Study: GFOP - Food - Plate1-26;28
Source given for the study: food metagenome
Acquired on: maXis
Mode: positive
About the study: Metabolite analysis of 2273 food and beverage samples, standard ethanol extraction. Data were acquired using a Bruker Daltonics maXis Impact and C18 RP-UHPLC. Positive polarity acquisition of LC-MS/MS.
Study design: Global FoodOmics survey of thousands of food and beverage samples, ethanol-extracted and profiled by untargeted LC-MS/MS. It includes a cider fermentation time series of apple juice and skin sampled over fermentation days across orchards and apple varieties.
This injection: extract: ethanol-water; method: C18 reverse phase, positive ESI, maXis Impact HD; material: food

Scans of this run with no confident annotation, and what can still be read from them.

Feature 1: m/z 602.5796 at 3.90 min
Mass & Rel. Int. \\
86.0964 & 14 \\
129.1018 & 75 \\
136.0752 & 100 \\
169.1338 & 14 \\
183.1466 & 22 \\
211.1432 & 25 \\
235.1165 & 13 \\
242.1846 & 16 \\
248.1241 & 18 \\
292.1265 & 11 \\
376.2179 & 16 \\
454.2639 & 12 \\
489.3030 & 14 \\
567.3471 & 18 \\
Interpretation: Low-mass fragments fit 169.1338 C9H17N2O+, 86.0964 C5H12N+.

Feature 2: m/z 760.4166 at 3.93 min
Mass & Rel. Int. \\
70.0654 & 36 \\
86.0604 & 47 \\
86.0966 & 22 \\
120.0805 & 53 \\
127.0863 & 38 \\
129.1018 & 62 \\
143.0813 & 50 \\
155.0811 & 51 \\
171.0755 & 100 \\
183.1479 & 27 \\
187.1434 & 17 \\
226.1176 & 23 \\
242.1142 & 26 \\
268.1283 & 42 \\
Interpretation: Low-mass fragments fit 143.0813 C6H11N2O2+, 127.0863 C6H11N2O+, 120.0805 C8H10N+, 86.0966 C5H12N+, 86.0604 C4H8NO+, 70.0654 C4H8N+.

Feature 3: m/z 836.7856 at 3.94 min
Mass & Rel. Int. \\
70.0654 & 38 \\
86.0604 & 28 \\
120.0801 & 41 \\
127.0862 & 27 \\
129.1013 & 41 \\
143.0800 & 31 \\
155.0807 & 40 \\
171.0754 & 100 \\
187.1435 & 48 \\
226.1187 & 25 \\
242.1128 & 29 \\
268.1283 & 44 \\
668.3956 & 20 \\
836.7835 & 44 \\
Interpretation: Low-mass fragments fit 120.0801 C8H10N+, 86.0604 C4H8NO+, 70.0654 C4H8N+.

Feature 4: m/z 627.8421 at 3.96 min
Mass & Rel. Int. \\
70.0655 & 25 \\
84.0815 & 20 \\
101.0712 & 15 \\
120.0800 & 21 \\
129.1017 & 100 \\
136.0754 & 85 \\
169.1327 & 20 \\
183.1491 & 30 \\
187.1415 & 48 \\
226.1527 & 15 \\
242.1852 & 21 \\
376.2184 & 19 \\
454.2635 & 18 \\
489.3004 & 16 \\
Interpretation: Low-mass fragments fit 101.0712 C4H9N2O+, 70.0655 C4H8N+.

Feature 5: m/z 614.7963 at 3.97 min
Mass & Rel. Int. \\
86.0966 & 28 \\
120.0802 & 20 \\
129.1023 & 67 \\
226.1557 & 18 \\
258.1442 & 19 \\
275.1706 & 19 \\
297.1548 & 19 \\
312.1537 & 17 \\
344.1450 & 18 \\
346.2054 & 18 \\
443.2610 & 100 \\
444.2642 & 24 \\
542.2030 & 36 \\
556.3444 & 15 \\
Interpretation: Low-mass fragments fit 129.1023 C6H13N2O+, 120.0802 C8H10N+, 86.0966 C5H12N+.

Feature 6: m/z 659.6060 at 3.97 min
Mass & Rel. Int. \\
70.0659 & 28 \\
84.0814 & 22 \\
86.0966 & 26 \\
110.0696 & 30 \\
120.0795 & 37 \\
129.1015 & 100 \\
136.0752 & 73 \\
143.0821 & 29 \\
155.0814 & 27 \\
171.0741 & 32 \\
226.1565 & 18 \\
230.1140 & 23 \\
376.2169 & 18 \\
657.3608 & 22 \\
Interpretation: Low-mass fragments fit 155.0814 C7H11N2O2+, 86.0966 C5H12N+, 84.0814 C5H10N+.

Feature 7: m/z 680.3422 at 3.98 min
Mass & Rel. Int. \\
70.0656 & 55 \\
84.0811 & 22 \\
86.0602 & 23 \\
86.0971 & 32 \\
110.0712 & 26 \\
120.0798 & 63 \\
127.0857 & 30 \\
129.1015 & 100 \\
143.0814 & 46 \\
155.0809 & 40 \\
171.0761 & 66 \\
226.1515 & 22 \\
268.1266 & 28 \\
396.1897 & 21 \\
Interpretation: Low-mass fragments fit 171.0761 C7H11N2O3+, 143.0814 C6H11N2O2+, 110.0712 C5H8N3+, 86.0971 C5H12N+, 86.0602 C4H8NO+, 84.0811 C5H10N+, 70.0656 C4H8N+.

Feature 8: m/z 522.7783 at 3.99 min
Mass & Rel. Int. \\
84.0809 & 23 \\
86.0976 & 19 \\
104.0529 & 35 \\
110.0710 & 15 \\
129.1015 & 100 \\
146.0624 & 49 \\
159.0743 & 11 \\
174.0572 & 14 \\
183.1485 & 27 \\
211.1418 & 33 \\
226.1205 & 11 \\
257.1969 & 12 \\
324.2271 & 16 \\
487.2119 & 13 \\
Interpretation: Low-mass fragments fit 110.0710 C5H8N3+, 84.0809 C5H10N+.

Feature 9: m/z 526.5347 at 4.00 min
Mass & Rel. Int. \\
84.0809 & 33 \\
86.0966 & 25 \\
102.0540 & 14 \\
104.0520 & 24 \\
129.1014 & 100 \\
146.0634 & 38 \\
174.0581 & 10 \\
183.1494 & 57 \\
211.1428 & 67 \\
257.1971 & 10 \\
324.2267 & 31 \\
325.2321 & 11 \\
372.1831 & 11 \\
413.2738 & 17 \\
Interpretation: Low-mass fragments fit 86.0966 C5H12N+, 84.0809 C5H10N+.

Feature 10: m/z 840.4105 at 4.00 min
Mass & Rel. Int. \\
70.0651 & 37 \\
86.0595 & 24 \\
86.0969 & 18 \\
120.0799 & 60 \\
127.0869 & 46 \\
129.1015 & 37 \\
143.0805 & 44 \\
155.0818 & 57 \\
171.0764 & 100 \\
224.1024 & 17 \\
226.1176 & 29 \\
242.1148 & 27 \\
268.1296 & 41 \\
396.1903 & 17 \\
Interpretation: Low-mass fragments fit 171.0764 C7H11N2O3+, 155.0818 C7H11N2O2+, 127.0869 C6H11N2O+, 86.0969 C5H12N+, 86.0595 C4H8NO+, 70.0651 C4H8N+.

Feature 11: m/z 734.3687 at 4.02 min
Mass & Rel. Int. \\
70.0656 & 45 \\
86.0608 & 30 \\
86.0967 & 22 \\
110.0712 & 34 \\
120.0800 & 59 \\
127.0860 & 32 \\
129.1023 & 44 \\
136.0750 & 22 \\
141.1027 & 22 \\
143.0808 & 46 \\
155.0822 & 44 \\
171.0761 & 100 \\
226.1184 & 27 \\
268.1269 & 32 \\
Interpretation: Low-mass fragments fit 171.0761 C7H11N2O3+, 143.0808 C6H11N2O2+, 141.1027 C7H13N2O+, 129.1023 C6H13N2O+, 110.0712 C5H8N3+, 86.0967 C5H12N+, 70.0656 C4H8N+.

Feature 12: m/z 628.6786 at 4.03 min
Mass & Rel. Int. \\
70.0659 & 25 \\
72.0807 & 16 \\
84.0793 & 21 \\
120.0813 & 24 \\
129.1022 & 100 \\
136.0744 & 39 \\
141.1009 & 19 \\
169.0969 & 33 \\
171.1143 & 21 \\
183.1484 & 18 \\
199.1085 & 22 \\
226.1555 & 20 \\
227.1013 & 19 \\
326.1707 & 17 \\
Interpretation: Low-mass fragments fit 169.0969 C8H13N2O2+, 129.1022 C6H13N2O+, 120.0813 C8H10N+, 72.0807 C4H10N+.

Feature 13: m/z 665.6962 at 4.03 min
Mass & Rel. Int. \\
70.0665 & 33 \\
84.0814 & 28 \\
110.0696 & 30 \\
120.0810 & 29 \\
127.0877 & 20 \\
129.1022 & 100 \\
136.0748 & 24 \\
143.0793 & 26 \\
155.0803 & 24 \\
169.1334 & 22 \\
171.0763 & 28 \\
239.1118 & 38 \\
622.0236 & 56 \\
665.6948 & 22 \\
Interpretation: Low-mass fragments fit 171.0763 C7H11N2O3+, 169.1334 C9H17N2O+, 129.1022 C6H13N2O+, 120.0810 C8H10N+, 84.0814 C5H10N+.

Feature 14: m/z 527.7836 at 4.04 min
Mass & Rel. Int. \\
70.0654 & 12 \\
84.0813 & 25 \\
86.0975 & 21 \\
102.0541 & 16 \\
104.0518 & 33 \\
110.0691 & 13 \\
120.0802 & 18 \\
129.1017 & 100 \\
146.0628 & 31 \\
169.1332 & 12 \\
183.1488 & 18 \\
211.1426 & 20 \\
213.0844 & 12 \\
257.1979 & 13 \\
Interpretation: Low-mass fragments fit 120.0802 C8H10N+, 84.0813 C5H10N+, 70.0654 C4H8N+.

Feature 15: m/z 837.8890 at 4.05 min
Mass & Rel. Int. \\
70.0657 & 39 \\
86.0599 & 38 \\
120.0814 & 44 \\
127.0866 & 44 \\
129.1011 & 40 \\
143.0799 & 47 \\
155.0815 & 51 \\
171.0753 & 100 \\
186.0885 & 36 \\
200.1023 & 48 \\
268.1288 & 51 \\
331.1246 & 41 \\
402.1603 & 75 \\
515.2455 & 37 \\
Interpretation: Low-mass fragments fit 155.0815 C7H11N2O2+, 127.0866 C6H11N2O+, 120.0814 C8H10N+, 86.0599 C4H8NO+, 70.0657 C4H8N+.

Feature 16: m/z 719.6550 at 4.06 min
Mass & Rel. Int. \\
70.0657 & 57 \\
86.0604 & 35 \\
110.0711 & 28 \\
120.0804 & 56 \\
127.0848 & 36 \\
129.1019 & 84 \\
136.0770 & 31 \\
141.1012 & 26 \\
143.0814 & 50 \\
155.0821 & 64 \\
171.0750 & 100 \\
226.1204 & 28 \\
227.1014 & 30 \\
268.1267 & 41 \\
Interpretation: Low-mass fragments fit 143.0814 C6H11N2O2+, 120.0804 C8H10N+, 110.0711 C5H8N3+, 86.0604 C4H8NO+, 70.0657 C4H8N+.

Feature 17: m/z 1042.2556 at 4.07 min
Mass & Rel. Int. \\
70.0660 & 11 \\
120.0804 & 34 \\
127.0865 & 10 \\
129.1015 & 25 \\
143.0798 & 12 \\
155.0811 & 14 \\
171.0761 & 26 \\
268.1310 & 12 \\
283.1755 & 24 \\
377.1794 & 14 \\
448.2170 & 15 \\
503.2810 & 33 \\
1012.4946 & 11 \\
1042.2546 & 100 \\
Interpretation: Low-mass fragments fit 171.0761 C7H11N2O3+, 127.0865 C6H11N2O+, 120.0804 C8H10N+.

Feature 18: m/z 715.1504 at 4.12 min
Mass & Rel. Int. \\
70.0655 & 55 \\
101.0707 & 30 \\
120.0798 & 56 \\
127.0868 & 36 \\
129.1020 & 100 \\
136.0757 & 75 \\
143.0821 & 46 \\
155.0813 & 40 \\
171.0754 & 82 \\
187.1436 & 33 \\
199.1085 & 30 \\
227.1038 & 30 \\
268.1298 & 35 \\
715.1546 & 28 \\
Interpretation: Low-mass fragments fit 155.0813 C7H11N2O2+, 136.0757 C8H10NO+, 129.1020 C6H13N2O+, 127.0868 C6H11N2O+, 101.0707 C4H9N2O+, 70.0655 C4H8N+.

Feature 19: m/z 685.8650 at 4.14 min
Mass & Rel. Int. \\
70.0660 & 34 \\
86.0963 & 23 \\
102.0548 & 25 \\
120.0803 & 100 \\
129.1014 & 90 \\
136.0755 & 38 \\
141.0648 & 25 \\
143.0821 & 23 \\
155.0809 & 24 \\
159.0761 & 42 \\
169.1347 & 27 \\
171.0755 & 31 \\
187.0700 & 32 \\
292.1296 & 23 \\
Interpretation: Low-mass fragments fit 159.0761 C6H11N2O3+, 136.0755 C8H10NO+, 120.0803 C8H10N+, 102.0548 C4H8NO2+, 86.0963 C5H12N+.

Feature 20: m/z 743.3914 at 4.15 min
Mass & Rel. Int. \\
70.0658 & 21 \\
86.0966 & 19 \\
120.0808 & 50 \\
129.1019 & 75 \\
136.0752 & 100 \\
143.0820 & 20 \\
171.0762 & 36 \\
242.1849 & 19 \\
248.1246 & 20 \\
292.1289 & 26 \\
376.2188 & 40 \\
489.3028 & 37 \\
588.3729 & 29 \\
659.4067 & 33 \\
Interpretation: Low-mass fragments fit 171.0762 C7H11N2O3+, 143.0820 C6H11N2O2+, 120.0808 C8H10N+, 86.0966 C5H12N+, 70.0658 C4H8N+.

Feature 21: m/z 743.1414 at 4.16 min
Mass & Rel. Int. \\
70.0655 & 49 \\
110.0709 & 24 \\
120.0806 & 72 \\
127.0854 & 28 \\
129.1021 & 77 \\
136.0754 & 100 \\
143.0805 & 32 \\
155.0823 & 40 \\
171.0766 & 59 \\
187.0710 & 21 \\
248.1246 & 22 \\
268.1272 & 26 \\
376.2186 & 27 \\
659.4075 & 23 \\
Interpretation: Low-mass fragments fit 171.0766 C7H11N2O3+, 136.0754 C8H10NO+, 129.1021 C6H13N2O+, 120.0806 C8H10N+, 110.0709 C5H8N3+, 70.0655 C4H8N+.

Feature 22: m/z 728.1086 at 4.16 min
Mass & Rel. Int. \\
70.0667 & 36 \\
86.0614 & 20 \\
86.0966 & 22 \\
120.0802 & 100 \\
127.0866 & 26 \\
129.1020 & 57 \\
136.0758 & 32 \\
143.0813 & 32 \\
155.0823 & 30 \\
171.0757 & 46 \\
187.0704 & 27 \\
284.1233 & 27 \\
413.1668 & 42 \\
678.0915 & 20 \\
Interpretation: Low-mass fragments fit 171.0757 C7H11N2O3+, 143.0813 C6H11N2O2+, 136.0758 C8H10NO+, 129.1020 C6H13N2O+, 127.0866 C6H11N2O+, 120.0802 C8H10N+, 86.0966 C5H12N+.

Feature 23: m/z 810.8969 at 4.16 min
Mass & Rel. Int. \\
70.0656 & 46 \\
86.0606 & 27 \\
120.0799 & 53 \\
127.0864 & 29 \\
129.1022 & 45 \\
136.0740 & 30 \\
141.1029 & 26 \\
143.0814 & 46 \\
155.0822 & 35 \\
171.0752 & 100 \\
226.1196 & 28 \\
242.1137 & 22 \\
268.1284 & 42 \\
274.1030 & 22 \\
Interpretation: Low-mass fragments fit 143.0814 C6H11N2O2+, 141.1029 C7H13N2O+, 129.1022 C6H13N2O+, 127.0864 C6H11N2O+, 86.0606 C4H8NO+, 70.0656 C4H8N+.

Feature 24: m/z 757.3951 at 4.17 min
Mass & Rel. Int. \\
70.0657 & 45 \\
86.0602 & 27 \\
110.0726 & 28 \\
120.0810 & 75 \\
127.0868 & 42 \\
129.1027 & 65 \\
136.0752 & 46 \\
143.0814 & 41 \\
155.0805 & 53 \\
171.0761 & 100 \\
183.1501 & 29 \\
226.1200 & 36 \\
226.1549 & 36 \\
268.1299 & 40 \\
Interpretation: Low-mass fragments fit 171.0761 C7H11N2O3+, 143.0814 C6H11N2O2+, 129.1027 C6H13N2O+, 127.0868 C6H11N2O+, 120.0810 C8H10N+, 86.0602 C4H8NO+, 70.0657 C4H8N+.

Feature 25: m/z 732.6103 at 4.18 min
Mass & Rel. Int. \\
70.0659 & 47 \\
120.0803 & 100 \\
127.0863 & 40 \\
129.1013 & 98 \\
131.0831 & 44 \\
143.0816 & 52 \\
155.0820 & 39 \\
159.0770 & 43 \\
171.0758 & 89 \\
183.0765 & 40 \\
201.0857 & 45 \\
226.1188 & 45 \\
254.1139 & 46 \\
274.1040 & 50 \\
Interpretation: Low-mass fragments fit 171.0758 C7H11N2O3+, 155.0820 C7H11N2O2+, 143.0816 C6H11N2O2+, 127.0863 C6H11N2O+, 120.0803 C8H10N+.

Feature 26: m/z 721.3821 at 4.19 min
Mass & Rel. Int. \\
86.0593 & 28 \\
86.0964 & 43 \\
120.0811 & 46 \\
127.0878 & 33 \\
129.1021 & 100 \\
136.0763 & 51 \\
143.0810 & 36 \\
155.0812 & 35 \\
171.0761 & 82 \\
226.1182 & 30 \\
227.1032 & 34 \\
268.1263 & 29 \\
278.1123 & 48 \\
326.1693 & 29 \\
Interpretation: Low-mass fragments fit 171.0761 C7H11N2O3+, 143.0810 C6H11N2O2+, 136.0763 C8H10NO+, 129.1021 C6H13N2O+, 120.0811 C8H10N+, 86.0964 C5H12N+.

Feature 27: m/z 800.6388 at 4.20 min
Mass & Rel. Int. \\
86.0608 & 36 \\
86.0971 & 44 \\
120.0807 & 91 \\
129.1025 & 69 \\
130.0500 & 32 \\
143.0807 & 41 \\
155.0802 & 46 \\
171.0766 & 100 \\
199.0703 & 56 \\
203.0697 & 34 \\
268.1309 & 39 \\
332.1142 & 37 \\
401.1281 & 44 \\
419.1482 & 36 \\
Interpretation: Low-mass fragments fit 171.0766 C7H11N2O3+, 130.0500 C5H8NO3+, 129.1025 C6H13N2O+, 120.0807 C8H10N+, 86.0971 C5H12N+.

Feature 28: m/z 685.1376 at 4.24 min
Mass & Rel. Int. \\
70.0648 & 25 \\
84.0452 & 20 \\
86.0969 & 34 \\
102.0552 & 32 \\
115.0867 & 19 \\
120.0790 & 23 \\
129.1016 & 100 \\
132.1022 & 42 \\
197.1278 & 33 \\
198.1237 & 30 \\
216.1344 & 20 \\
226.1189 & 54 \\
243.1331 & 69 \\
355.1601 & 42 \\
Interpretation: Low-mass fragments fit 132.1022 C6H14NO2+, 115.0867 C5H11N2O+, 102.0552 C4H8NO2+, 86.0969 C5H12N+, 70.0648 C4H8N+.

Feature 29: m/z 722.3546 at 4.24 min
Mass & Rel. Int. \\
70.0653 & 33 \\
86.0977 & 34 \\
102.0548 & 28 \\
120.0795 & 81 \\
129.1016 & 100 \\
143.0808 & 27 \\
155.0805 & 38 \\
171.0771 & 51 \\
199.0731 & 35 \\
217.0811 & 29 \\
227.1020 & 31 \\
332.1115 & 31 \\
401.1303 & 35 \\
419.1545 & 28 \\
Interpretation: Low-mass fragments fit 102.0548 C4H8NO2+, 70.0653 C4H8N+.
